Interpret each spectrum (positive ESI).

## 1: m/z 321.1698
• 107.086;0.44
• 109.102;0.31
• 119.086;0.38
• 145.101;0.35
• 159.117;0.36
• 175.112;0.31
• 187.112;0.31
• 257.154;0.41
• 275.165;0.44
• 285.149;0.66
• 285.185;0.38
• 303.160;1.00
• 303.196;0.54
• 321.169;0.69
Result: Ion C18H25O5+, likely [M+H]+ of C18H24O5; structure open. Confidence 0.88. RT = 8.5 min.
Assigned peaks: m/z 107.086 C8H11+; m/z 109.102 C8H13+; m/z 119.086 C9H11+; m/z 159.117 C12H15+; m/z 175.112 C12H15O+; m/z 187.112 C13H15O+; m/z 257.154 C17H21O2+ (loss of CH2O2 + H2O); m/z 275.165 C17H23O3+ (loss of CH2O2); m/z 285.149 C18H21O3+ (loss of 2 H2O); m/z 303.160 C18H23O4+ (loss of H2O); m/z 321.169 C18H25O5+ (precursor)

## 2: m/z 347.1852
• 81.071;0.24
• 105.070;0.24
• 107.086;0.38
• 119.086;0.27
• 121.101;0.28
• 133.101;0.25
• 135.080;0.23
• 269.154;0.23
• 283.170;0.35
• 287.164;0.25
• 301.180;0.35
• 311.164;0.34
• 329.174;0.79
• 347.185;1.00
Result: The ion is C20H27O5+. Confidence 1.00. RT = 8.6 min.
Assigned peaks: m/z 81.071 C6H9+; m/z 105.070 C8H9+; m/z 107.086 C8H11+; m/z 119.086 C9H11+; m/z 135.080 C9H11O+; m/z 269.154 C18H21O2+ (loss of C2H6O3); m/z 283.170 C19H23O2+ (loss of CH2O2 + H2O); m/z 287.164 C18H23O3+ (loss of C2H4O2); m/z 301.180 C19H25O3+ (loss of CH2O2); m/z 347.185 C20H27O5+ (precursor)

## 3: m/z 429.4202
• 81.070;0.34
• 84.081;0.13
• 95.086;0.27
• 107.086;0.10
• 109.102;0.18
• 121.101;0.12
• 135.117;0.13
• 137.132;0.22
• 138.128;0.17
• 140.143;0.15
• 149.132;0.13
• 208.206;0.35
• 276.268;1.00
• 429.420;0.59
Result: [M+H]+ of C29H52N2; a weak lead is CC(C)=CCNCCCCN(CC=C(C)C)CC1C(C)=CCC2C(C)(C)CCCC12C or something close to it. Confidence 0.51. RT = 8.7 min.
Candidates for C29H52N2 [M+H]+, with the chance of each: 19% CC(C)=CCNCCCCN(CC=C(C)C)CC1C(C)=CCC2C(C)(C)CCCC12C; 10% CC(C)=CCCC(C)=CCCC(C)=CCNCCCCNCC=C(C)CCC=C(C)C (in silico); 71% other
Assigned peaks: m/z 81.070 C6H9+; m/z 84.081 C5H10N+; m/z 95.086 C7H11+; m/z 107.086 C8H11+; m/z 109.102 C8H13+; m/z 135.117 C10H15+; m/z 137.132 C10H17+; m/z 138.128 C9H16N+; m/z 140.143 C9H18N+; m/z 149.132 C11H17+; m/z 208.206 C14H26N+; m/z 276.268 C19H34N+; m/z 429.420 C29H53N2+ (precursor)

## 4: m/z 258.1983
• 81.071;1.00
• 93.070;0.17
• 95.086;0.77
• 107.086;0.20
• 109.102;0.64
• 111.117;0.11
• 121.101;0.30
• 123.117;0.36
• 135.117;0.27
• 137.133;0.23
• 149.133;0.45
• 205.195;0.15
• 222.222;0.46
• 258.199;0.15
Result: Mass differences fit HCl to 222.222. Small ions: 149.133 C11H17+, 137.133 C10H17+, 135.117 C10H15+, 123.117 C9H15+, 111.117 C8H15+, 109.102 C8H13+, 107.086 C8H11+, 95.086 C7H11+, 93.070 C7H9+, 81.071 C6H9+. Tentative formulas, best first: C15H29ClN+, score 0.09. RT = 8.7 min

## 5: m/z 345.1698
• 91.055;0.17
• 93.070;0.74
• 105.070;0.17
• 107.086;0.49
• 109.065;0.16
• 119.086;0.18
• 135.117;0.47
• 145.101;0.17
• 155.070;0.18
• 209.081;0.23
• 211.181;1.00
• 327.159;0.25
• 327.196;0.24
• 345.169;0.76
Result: The ion is C20H25O5+. Confidence 1.00. RT = 8.8 min.
Assigned peaks: m/z 91.055 C7H7+; m/z 93.070 C7H9+; m/z 105.070 C8H9+; m/z 107.086 C8H11+; m/z 109.065 C7H9O+; m/z 119.086 C9H11+; m/z 135.117 C10H15+; m/z 155.070 C8H11O3+; m/z 209.081 C11H13O4+; m/z 327.159 C20H23O4+ (loss of H2O); m/z 345.169 C20H25O5+ (precursor)

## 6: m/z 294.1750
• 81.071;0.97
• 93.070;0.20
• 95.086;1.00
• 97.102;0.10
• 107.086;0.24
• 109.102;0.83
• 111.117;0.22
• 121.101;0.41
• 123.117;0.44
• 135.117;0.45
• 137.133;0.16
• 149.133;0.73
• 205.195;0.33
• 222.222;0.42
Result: Small ions: 149.133 C11H17+, 137.133 C10H17+, 135.117 C10H15+, 123.117 C9H15+, 111.117 C8H15+, 109.102 C8H13+, 107.086 C8H11+, 97.102 C7H13+, 95.086 C7H11+, 93.070 C7H9+, 81.071 C6H9+. RT = 8.8 min

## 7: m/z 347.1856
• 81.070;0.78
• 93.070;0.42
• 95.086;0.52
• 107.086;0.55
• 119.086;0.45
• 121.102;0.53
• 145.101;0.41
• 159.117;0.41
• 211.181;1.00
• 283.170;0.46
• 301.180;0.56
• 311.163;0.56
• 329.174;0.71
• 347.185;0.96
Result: The ion is C20H27O5+. Confidence 0.98. RT = 9.0 min.
Assigned peaks: m/z 81.070 C6H9+; m/z 93.070 C7H9+; m/z 95.086 C7H11+; m/z 107.086 C8H11+; m/z 119.086 C9H11+; m/z 159.117 C12H15+; m/z 283.170 C19H23O2+ (loss of CH2O2 + H2O); m/z 301.180 C19H25O3+ (loss of CH2O2); m/z 347.185 C20H27O5+ (precursor)

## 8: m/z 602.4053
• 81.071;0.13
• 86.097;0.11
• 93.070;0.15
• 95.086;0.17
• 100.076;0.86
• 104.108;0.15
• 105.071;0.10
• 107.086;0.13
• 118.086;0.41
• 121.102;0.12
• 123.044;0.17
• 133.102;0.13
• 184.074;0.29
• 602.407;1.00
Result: Tentative formulas, best first: C35H56NO7+, score 0.77. If C35H56NO7+: fragment formulas: 123.044 C7H7O2+, 118.086 C5H12NO2+, 107.086 C8H11+, 105.071 C8H9+, 104.108 C5H14NO+, 100.076 C5H10NO+, 95.086 C7H11+, 93.070 C7H9+, 86.097 C5H12N+, 81.071 C6H9+. RT = 9.0 min

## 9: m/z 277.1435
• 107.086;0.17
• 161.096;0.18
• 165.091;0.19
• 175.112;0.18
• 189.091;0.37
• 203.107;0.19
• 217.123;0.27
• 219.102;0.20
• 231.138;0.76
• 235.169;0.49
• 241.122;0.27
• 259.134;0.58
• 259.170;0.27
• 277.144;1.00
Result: The ion is C16H21O4+. This scan alone may not settle the call. Confidence 0.98. RT = 9.1 min.
Assigned peaks: m/z 107.086 C8H11+; m/z 161.096 C11H13O+; m/z 165.091 C10H13O2+; m/z 175.112 C12H15O+; m/z 189.091 C12H13O2+ (loss of C4H8O2); m/z 203.107 C13H15O2+ (loss of C3H6O2); m/z 217.123 C14H17O2+ (loss of C2H4O2); m/z 219.102 C13H15O3+ (loss of C3H6O); m/z 231.138 C15H19O2+ (loss of CH2O2); m/z 241.122 C16H17O2+ (loss of 2 H2O); m/z 259.134 C16H19O3+ (loss of H2O); m/z 277.144 C16H21O4+ (precursor)

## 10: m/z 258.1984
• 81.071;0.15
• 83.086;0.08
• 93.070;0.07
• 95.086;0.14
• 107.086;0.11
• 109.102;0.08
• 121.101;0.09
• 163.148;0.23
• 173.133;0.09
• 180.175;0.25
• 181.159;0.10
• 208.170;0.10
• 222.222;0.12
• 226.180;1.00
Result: Mass differences fit HCl to 222.222. Small ions: 173.133 C13H17+, 163.148 C12H19+, 109.102 C8H13+, 107.086 C8H11+, 95.086 C7H11+, 93.070 C7H9+, 83.086 C6H11+, 81.071 C6H9+. RT = 9.1 min

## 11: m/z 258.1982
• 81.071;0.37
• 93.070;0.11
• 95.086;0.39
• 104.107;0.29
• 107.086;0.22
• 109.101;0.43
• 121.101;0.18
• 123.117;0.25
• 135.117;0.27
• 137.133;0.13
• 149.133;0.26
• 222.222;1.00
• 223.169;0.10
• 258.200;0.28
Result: Mass differences fit HCl to 222.222. Small ions: 149.133 C11H17+, 137.133 C10H17+, 135.117 C10H15+, 123.117 C9H15+, 109.101 C8H13+, 107.086 C8H11+, 95.086 C7H11+, 93.070 C7H9+, 81.071 C6H9+. RT = 9.2 min

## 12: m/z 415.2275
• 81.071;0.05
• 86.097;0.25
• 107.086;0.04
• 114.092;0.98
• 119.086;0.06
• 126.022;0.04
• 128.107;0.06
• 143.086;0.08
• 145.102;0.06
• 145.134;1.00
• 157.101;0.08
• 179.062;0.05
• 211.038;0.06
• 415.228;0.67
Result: Small ions: 145.134 C7H17N2O+, 143.086 C11H11+, 128.107 C7H14NO+, 119.086 C9H11+, 114.092 C6H12NO+, 86.097 C5H12N+. RT = 9.3 min

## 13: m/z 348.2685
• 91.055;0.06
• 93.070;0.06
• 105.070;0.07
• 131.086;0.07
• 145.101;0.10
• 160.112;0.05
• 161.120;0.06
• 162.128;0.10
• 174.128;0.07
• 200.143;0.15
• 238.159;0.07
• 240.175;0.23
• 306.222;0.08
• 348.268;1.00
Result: Ion formula probably C25H34N+. Confidence 0.65. RT = 9.4 min.
Assigned peaks: m/z 91.055 C7H7+; m/z 93.070 C7H9+; m/z 105.070 C8H9+; m/z 131.086 C10H11+; m/z 160.112 C11H14N+; m/z 161.120 C11H15N+•; m/z 162.128 C11H16N+; m/z 174.128 C12H16N+; m/z 200.143 C14H18N+; m/z 238.159 C17H20N+; m/z 240.175 C17H22N+; m/z 306.222 C22H28N+ (loss of C3H6); m/z 348.268 C25H34N+ (precursor)

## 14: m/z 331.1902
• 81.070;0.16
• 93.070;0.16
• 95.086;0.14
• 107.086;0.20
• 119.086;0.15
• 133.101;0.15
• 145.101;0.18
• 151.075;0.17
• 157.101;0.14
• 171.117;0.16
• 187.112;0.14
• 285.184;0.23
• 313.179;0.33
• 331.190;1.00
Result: The ion is C20H27O4+. Confidence 1.00. RT = 9.5 min.
Assigned peaks: m/z 81.070 C6H9+; m/z 93.070 C7H9+; m/z 95.086 C7H11+; m/z 107.086 C8H11+; m/z 119.086 C9H11+; m/z 151.075 C9H11O2+; m/z 171.117 C13H15+; m/z 187.112 C13H15O+; m/z 331.190 C20H27O4+ (precursor)

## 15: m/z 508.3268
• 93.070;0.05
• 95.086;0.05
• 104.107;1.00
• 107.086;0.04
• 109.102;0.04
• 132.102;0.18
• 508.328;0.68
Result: Ion formula probably C28H46NO7+. This scan alone may not settle the call. Confidence 0.90. RT = 9.6 min.
Assigned peaks: m/z 93.070 C7H9+; m/z 95.086 C7H11+; m/z 104.107 C5H14NO+; m/z 107.086 C8H11+; m/z 109.102 C8H13+; m/z 132.102 C6H14NO2+; m/z 508.328 C28H46NO7+ (precursor)

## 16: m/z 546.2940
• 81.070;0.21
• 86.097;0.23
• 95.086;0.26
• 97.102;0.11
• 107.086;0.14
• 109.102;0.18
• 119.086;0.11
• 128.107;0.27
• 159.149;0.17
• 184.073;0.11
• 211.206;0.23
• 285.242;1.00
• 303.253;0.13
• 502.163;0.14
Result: The ion is C23H48NO11S+. Class: Glycerolipids. This scan alone may not settle the call. Confidence 0.97. RT = 9.6 min.
Assigned peaks: m/z 81.070 C6H9+; m/z 95.086 C7H11+; m/z 97.102 C7H13+; m/z 107.086 C8H11+; m/z 109.102 C8H13+; m/z 119.086 C9H11+; m/z 184.073 C9H12O4+•; m/z 211.206 C14H27O+; m/z 285.242 C17H33O3+; m/z 303.253 C17H35O4+

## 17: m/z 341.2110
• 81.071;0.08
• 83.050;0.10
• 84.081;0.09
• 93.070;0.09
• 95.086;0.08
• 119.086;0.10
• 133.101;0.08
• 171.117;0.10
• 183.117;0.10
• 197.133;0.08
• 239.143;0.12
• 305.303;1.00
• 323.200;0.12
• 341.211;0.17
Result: The ion is C22H29O3+. Some main peaks are unassigned, so the spectrum may be mixed. RT = 9.8 min

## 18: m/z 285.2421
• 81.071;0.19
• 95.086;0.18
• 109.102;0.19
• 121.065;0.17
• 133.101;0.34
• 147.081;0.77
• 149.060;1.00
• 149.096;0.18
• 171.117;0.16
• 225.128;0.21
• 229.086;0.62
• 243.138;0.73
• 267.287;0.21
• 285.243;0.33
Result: The ion is C17H33O3+. This scan alone may not settle the call. RT = 9.9 min

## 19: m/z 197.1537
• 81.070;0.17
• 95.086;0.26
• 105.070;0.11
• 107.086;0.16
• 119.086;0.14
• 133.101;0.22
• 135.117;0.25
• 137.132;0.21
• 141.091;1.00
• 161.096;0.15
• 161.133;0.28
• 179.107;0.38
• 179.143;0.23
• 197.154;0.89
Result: Ion C12H21O2+, likely [M+H]+ of C12H20O2; structure open. Confidence 0.87. RT = 9.9 min.
Assigned peaks: m/z 81.070 C6H9+; m/z 95.086 C7H11+; m/z 105.070 C8H9+ (loss of C4H12O2); m/z 107.086 C8H11+ (loss of C4H10O2); m/z 119.086 C9H11+ (loss of C3H10O2); m/z 135.117 C10H15+ (loss of C2H6O2); m/z 137.132 C10H17+ (loss of C2H4O2); m/z 141.091 C8H13O2+ (loss of C4H8); m/z 161.133 C12H17+ (loss of 2 H2O); m/z 179.143 C12H19O+ (loss of H2O); m/z 197.154 C12H21O2+ (precursor)

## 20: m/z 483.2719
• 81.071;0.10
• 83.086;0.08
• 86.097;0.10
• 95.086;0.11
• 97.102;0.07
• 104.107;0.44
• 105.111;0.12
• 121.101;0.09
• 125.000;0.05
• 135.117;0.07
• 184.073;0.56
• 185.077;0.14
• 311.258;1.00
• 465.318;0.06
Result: Small ions: 135.117 C10H15+, 104.107 C5H14NO+, 97.102 C7H13+, 95.086 C7H11+, 86.097 C5H12N+, 83.086 C6H11+, 81.071 C6H9+. RT = 9.9 min

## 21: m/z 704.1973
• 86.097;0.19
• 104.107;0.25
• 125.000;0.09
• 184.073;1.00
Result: Small ions: 104.107 C5H14NO+, 86.097 C5H12N+. RT = 10.0 min

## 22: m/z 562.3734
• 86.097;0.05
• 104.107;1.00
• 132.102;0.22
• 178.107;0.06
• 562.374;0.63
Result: [M+H]+ of C32H51NO7; a weak lead is LDGCC 22:6, CCC=CCC=CCC=CCC=CCC=CCC=CCCC(=O)OCC(O)COC(OCC[N+](C)(C)C)C(=O)[O-] or something close to it. Confidence 0.66. RT = 10.0 min.
Candidates for C32H51NO7 [M+H]+, with the chance of each: 66% LDGCC 22:6, CCC=CCC=CCC=CCC=CCC=CCC=CCCC(=O)OCC(O)COC(OCC[N+](C)(C)C)C(=O)[O-]; 3% CCC=CCC=CCC=CCC=CCC=CCC=CCCC(=O)OC(CO)COC(OCC[N+](C)(C)C)C(=O)[O-] (in silico); 31% other
Assigned peaks: m/z 86.097 C5H12N+; m/z 104.107 C5H14NO+; m/z 132.102 C6H14NO2+; m/z 178.107 C7H16NO4+; m/z 562.374 C32H52NO7+ (precursor)

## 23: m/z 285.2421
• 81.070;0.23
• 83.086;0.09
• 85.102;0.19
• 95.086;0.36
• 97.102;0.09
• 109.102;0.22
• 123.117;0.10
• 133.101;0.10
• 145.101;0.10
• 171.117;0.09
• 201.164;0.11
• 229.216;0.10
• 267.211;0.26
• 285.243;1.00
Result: The ion is C17H33O3+. This scan alone may not settle the call. Confidence 0.98. RT = 10.1 min.
Assigned peaks: m/z 81.070 C6H9+; m/z 83.086 C6H11+; m/z 85.102 C6H13+; m/z 95.086 C7H11+; m/z 97.102 C7H13+; m/z 109.102 C8H13+; m/z 123.117 C9H15+; m/z 201.164 C15H21+ (loss of C2H12O3); m/z 229.216 C14H29O2+ (loss of C3H4O); m/z 285.243 C17H33O3+ (precursor)

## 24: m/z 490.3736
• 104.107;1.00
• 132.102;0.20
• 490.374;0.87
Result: Likely LDGCC 16:0, CCCCCCCCCCCCCCCC(=O)OCC(O)COC(OCC[N+](C)(C)C)C(=O)[O-] or a close isomer (C26H51NO7, [M+H]+). Confidence 0.84. RT = 10.3 min.
Candidates for C26H51NO7 [M+H]+, with the chance of each: 84% LDGCC 16:0, CCCCCCCCCCCCCCCC(=O)OCC(O)COC(OCC[N+](C)(C)C)C(=O)[O-]; 16% other
Assigned peaks: m/z 104.107 C5H14NO+; m/z 132.102 C6H14NO2+; m/z 490.374 C26H52NO7+ (precursor)

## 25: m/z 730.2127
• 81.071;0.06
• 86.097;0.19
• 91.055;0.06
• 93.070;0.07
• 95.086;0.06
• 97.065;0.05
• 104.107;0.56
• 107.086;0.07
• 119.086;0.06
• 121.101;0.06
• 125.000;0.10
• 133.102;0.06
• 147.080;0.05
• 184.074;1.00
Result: Tentative formulas, best first: C38H36NO14+, score 0.54. If C38H36NO14+: assigned ions: 147.080 C10H11O+, 119.086 C9H11+, 107.086 C8H11+, 104.107 C5H14NO+, 97.065 C6H9O+, 95.086 C7H11+, 93.070 C7H9+, 91.055 C7H7+, 86.097 C5H12N+, 81.071 C6H9+. RT = 10.3 min

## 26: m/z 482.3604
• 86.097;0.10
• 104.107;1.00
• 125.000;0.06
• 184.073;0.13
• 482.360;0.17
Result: Probably LPC O-16:0, C24H52NO6P, as [M+H]+. Confidence 0.84. RT = 10.4 min.
Assigned peaks: m/z 86.097 C5H12N+; m/z 104.107 C5H14NO+; m/z 125.000 C2H6O4P+; m/z 184.073 C5H15NO4P+; m/z 482.360 C24H53NO6P+ (precursor)

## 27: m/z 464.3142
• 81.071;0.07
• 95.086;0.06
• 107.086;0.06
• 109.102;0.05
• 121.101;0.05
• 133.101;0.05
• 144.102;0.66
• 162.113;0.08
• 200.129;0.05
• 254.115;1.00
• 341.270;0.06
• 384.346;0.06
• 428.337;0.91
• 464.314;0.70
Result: Small ions: 162.113 C7H16NO3+, 144.102 C7H14NO2+, 109.102 C8H13+, 107.086 C8H11+, 95.086 C7H11+. RT = 10.5 min

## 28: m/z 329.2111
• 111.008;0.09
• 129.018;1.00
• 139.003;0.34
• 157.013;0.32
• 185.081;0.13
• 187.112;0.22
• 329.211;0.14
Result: The ion is C21H29O3+. This scan alone may not settle the call. Some main peaks are unassigned, so the spectrum may be mixed. RT = 10.7 min

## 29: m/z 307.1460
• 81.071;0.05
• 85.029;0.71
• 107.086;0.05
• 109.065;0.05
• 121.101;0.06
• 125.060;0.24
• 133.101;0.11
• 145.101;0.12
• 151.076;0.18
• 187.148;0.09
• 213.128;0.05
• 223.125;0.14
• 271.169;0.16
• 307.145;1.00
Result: Mass differences fit HCl to 271.169. Small ions: 125.060 C7H9O2+, 109.065 C7H9O+, 107.086 C8H11+, 85.029 C4H5O2+. Tentative formulas, best first: C18H24ClO2+, score 0.23. RT = 10.8 min

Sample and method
Source given for the study: environmental samples
Instrument: Q Exactive
Preparation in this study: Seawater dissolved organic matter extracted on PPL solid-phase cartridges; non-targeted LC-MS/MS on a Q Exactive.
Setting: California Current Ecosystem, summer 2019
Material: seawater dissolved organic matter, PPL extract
Extract: PPL solid-phase extraction
Data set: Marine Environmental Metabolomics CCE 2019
